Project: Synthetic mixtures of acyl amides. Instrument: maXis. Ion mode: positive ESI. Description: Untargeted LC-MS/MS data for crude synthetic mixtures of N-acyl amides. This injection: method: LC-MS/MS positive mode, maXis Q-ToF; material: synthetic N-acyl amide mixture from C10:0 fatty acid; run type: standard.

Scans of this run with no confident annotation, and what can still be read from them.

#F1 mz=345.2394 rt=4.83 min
mz=86.0600 int=0.08 C4H8NO+, mz=87.0448 int=0.04, mz=104.0714 int=0.03, mz=106.0498 int=0.20 C3H8NO3+, mz=123.0811 int=0.05 C8H11O+, mz=163.0718 int=0.03, mz=168.1752 int=0.08 C11H22N+, mz=196.1704 int=0.38 C12H22NO+, mz=197.1764 int=0.06, mz=242.1761 int=1.00 C13H24NO3+, mz=243.1779 int=0.17.
Assignment: Tentative composition C17H33N2O5+. Estimated probability 0.80.

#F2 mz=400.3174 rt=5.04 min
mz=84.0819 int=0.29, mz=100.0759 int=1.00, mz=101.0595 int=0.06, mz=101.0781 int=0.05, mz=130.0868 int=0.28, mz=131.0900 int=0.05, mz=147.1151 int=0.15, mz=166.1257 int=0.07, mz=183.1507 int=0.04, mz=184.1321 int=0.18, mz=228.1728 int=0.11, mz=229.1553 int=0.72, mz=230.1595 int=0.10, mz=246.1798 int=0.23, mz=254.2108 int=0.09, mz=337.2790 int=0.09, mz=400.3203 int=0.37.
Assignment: Low-mass fragments fit 130.0868 C6H12NO2+, 100.0759 C5H10NO+. Tentative formulas, best first: C21H42N3O4+ (45% of fragment height). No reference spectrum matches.

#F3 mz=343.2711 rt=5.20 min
mz=85.1020 int=0.03, mz=88.0403 int=0.02, mz=95.0858 int=0.05 C7H11+, mz=97.0760 int=0.03, mz=98.0595 int=0.03, mz=112.0875 int=0.20 C5H10N3+, mz=113.0614 int=0.06, mz=115.0863 int=0.06 C5H11N2O+, mz=130.0868 int=0.36 C6H12NO2+, mz=131.0906 int=0.03, mz=155.0816 int=0.06 C7H11N2O2+, mz=155.1432 int=0.04 C10H19O+, mz=172.1083 int=1.00 C7H14N3O2+, mz=172.1705 int=0.03, mz=173.1094 int=0.06, mz=189.1353 int=0.03, mz=283.2379 int=0.06 C16H31N2O2+ (CH4N2O lost), mz=284.2231 int=0.30 C16H30NO3+ (CH5N3 lost), mz=285.2257 int=0.04, mz=326.2437 int=0.17 C17H32N3O3+ (NH3 lost), mz=327.2499 int=0.03, mz=343.2712 int=0.42 C17H35N4O3+ (precursor).
Assignment: Tentatively CCCCCCCCCC(=O)NC(CCCN=C(N)N)C(=O)OC (C17H34N4O3, [M+H]+). Estimated probability 0.66.
Chance of each structure for C17H34N4O3 [M+H]+: CCCCCCCCCC(=O)NC(CCCN=C(N)N)C(=O)OC (0.66); something else (0.34)

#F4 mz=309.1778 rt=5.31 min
mz=119.0514 int=0.06, mz=123.0870 int=0.05, mz=136.0763 int=0.28 C8H10NO+, mz=137.0769 int=0.06, mz=138.0149 int=0.07, mz=155.0427 int=1.00 C4H8N2NaO3+, mz=156.0473 int=0.09, mz=193.0844 int=0.05 C9H14NaO3+, mz=226.2156 int=0.07, mz=292.1539 int=0.09 C14H23NNaO4+ (NH3 lost), mz=293.1497 int=0.05, mz=299.1687 int=0.09, mz=307.1516 int=0.06, mz=309.1789 int=0.44 C14H26N2NaO4+ (precursor).
Assignment: Likely formula C14H26N2O4 ([M+Na]+, ion C14H26N2NaO4+). Another ion of the same compound would help confirm this. Estimated probability 0.88.

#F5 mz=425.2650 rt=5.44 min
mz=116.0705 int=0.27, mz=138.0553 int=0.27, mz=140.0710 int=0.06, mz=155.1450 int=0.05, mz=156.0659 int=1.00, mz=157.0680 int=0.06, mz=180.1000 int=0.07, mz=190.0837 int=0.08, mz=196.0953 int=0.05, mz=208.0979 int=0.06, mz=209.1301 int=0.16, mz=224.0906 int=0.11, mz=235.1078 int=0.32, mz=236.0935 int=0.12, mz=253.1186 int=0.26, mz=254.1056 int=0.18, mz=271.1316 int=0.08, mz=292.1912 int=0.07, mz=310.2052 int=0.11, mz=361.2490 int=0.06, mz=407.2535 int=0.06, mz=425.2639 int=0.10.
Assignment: Low-mass fragments fit 156.0659 C7H10NO3+, 140.0710 C7H10NO2+, 138.0553 C7H8NO2+, 116.0705 C5H10NO2+. Tentative formulas, best first: C22H37N2O6+ (70% of fragment height). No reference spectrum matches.

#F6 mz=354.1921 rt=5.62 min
mz=84.0453 int=0.07 C4H6NO+, mz=123.0818 int=0.05 C8H11O+, mz=154.0503 int=1.00 C7H8NO3+, mz=155.0517 int=0.12, mz=183.0305 int=0.09, mz=200.0569 int=0.27.
Assignment: Tentative composition C18H28NO6+. Estimated probability 0.50.

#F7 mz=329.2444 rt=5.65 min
mz=84.0805 int=0.15 C5H10N+, mz=109.0690 int=0.04, mz=112.0756 int=1.00 C6H10NO+, mz=113.0775 int=0.05, mz=121.0628 int=0.05, mz=129.1003 int=0.04, mz=133.1001 int=0.04, mz=158.0615 int=0.08, mz=175.1090 int=0.15 C7H15N2O3+, mz=249.1458 int=0.04.
Assignment: Likely formula C17H32N2O4 ([M+H]+, ion C17H33N2O4+). Estimated probability 0.72.

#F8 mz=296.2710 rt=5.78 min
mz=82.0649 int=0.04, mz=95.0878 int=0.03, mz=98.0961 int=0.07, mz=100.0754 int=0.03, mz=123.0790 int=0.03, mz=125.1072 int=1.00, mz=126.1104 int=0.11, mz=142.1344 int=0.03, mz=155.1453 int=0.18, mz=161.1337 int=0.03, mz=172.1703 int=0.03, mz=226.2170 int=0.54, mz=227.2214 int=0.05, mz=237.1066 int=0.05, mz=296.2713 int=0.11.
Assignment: Low-mass fragments fit 125.1072 C7H13N2+, 98.0961 C6H12N+. Tentative formulas, best first: C17H34N3O+ (66% of fragment height). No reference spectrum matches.
